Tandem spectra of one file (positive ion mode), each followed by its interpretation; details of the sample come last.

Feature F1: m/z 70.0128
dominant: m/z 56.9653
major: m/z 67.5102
Likely inorganic or metal-containing ion. A better scan would help confirm this. (p = 0.76). RT 8.4 min.

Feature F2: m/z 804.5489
dominant: m/z 86.0965 [C5H12N+], 146.9819 [C2H5NaO4P+], 184.0736
major: m/z 621.4854, 622.4889, 745.4775 [C41H71NaO8P+ (C3H9N lost)]
minor: m/z 57.0703 [C4H9+], 67.0546 [C5H7+], 71.0732, 71.0858 [C5H11+], 81.0700 [C6H9+], 85.1014 [C6H13+], 91.0542 [C7H7+], 93.0698 [C7H9+], 95.0856 [C7H11+], 105.0700 [C8H9+], 109.1025, 125.0000, 313.2729 [C19H37O3+], 623.4960, 746.4815, 804.5503 [C44H80NNaO8P+ precursor]
C44H80NNaO8P+; most likely C44H80NO8P as [M+Na]+. No structure assigned. Class: Glycerophospholipids. (p = 0.75). RT 6.0 min.

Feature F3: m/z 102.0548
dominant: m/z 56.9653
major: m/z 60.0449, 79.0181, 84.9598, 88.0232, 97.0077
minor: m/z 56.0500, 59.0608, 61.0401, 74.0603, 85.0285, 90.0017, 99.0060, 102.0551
C4H8NO2+; most likely C4H7NO2 as [M+H]+. No structure assigned. Much of the strong signal is not assigned to this ion. RT 8.4 min.

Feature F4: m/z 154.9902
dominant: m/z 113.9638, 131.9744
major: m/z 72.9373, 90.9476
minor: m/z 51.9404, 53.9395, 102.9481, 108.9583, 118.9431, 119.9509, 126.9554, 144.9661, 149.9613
Likely inorganic or metal-containing ion. (p = 0.80). RT 9.0 min.

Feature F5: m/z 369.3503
dominant: m/z 95.0855 [C7H11+], 109.1013 [C8H13+], 147.1168 [C11H15+], 161.1346, 369.3504 [C27H45+ precursor]
major: m/z 69.0706 [C5H9+], 81.0707 [C6H9+], 83.0864 [C6H11+], 97.1018 [C7H13+], 107.0867 [C8H11+], 111.1173 [C8H15+], 121.1027, 123.1183, 133.1028, 135.1169 [C10H15+], 149.1348, 175.1506, 215.1820
minor: m/z 57.0705 [C4H9+], 67.0550 [C5H7+], 71.0862 [C5H11+], 105.0709 [C8H9+], 119.0870, 162.1373, 163.1498, 189.1652 [C14H21+ (C13H24 lost)], 229.1976, 259.2451
Composition C27H45+; not identified further. Class: Steroids and steroid derivatives. (p = 1.00). RT 6.8 min.
Candidates, with the chance of each: Cholestan-3-One, CC(C)CCCC(C)C1CCC2C3CCC4CC(=O)CCC4(C)C3CCC12C as [M+H-H2O]+ 18% | 5-beta-cholestan-3-beta,6-beta-diol, CC(C)CCCC(C)C1CCC2C3CC(O)C4CC(O)CCC4(C)C3CCC12C as [M+H-2H2O]+ 7% | 5beta-cholestane-3alpha,7alpha-diol, CC(C)CCCC(C)C1CCC2C3C(O)CC4CC(O)CCC4(C)C3CCC12C as [M+H-2H2O]+ 6% | 5alpha-Hydroxycholesterol, CC(C)CCCC(C)C1CCC2C3CCC4(O)CC(O)CCC4(C)C3CCC12C as [M+H-2H2O]+ 6% | CC(C)CCCC(C)C1CCC2C3CCC4CC(O)CC(O)C4(C)C3CCC12C as [M+H-2H2O]+ 5% | other 58%

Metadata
Source: Mus musculus
Instrument: Q-Exactive
Preparation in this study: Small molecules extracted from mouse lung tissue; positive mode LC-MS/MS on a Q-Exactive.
Sample metadata: method: positive mode LC-MS/MS, Q-Exactive; latitude and longitude as deposited: 32.84 N, 117.26 W; setting: In chamber; material: lung tissue; time: 4 weeks; treatment: intermittent hypoxia/hypercapnia (IHH); genotype: LDLR knockout; medium: high-fat diet
Data set: Mouse Lung Tissue Extract
